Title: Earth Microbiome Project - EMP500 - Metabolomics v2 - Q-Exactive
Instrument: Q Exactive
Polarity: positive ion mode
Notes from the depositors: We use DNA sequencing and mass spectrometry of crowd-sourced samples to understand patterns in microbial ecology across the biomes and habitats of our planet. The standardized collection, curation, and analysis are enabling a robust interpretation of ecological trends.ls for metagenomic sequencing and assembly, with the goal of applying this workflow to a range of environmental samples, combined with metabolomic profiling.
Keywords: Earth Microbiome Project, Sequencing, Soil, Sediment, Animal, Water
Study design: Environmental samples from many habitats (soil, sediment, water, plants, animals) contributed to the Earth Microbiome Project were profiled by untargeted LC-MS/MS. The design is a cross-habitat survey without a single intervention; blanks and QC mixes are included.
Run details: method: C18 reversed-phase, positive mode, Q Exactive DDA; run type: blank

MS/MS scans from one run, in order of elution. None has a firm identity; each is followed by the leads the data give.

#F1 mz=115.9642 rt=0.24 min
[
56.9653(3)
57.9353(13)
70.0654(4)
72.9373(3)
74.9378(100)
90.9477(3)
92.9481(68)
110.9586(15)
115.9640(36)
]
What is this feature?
Likely inorganic or metal-containing ion.

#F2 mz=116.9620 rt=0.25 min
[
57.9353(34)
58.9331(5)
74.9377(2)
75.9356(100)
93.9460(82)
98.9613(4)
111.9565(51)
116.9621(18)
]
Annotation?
Likely inorganic or metal-containing ion.

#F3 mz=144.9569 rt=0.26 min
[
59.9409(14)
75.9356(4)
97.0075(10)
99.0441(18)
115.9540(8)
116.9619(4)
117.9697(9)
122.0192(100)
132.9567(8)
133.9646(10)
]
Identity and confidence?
Likely inorganic or metal-containing ion. A better scan would help confirm this.
